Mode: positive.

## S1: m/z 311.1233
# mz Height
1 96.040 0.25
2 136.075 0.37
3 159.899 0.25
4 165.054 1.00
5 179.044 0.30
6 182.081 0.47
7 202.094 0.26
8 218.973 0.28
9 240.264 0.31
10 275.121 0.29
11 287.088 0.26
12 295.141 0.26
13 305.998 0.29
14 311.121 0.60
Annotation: Mass differences fit C5H7NO3 to 182.081. Tentative formulas, best first: C14H19N2O6+ 0.11. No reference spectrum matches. Eluted at 0.9 min.

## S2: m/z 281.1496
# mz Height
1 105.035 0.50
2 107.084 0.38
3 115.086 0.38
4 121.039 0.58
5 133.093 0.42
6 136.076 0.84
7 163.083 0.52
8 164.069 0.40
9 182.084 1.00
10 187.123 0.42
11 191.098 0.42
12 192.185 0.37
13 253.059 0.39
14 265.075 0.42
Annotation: Fragments with one fitting formula: 115.086 C5H11N2O+. Tentative formulas, best first: C14H21N2O4+ 0.80. The first would be C14H20N2O4 as [M+H]+. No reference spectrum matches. Eluted at 1.1 min.

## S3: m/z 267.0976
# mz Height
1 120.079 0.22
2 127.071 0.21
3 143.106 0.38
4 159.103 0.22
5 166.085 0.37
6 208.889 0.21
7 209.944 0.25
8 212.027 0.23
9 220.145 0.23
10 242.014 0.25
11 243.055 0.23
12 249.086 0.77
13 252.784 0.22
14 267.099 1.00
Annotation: Mass differences fit H2O to 249.086. Tentative formulas, best first: C12H15N2O5+ 0.73. The first would be C12H14N2O5 as [M+H]+. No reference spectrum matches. Eluted at 1.8 min.

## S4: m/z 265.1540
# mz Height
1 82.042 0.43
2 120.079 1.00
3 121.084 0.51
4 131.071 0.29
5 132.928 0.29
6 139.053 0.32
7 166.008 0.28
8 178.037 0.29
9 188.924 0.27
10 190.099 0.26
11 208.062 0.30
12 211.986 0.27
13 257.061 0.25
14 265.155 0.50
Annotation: Formula: undetermined. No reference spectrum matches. Eluted at 2.2 min.

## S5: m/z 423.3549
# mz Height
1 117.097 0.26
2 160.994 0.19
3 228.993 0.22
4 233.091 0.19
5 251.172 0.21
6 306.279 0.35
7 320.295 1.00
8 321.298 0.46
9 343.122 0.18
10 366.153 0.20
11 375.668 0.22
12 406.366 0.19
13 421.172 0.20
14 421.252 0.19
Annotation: Tentative composition C25H47N2O3+. This scan alone may not settle the call. Much of the strong signal is not assigned to this ion. Eluted at 5.8 min.

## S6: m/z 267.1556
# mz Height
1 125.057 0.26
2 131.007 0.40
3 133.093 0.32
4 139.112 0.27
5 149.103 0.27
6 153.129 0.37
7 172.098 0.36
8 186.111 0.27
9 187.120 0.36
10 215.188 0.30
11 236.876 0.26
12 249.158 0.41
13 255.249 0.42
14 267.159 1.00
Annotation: Fragments with one fitting formula: 153.129 C10H17O+. Formula: undetermined. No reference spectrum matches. Eluted at 6.4 min.

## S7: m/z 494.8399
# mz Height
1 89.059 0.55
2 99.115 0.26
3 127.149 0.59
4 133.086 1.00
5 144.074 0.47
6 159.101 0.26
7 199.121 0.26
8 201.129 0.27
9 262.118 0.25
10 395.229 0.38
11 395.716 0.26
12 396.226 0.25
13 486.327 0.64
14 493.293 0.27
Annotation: Fragments with one fitting formula: 127.149 C9H19+, 89.059 C4H9O2+. Possible markers: 89.059 (polyethylene glycol unit). Formula: undetermined. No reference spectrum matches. Eluted at 6.6 min.

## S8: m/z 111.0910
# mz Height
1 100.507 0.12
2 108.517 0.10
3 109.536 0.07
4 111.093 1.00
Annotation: The ion is C6H11N2+. This scan alone may not settle the call. Eluted at 9.8 min.

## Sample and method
Organism or sample type: Homo sapiens
Instrument: maXis (Bruker Daltonics maXis series)
Preparation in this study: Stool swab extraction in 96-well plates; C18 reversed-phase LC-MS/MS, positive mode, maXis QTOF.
This injection: material: human stool
Title: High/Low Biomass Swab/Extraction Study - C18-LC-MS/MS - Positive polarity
Tags: HighBiomass, LowBiomass
Repository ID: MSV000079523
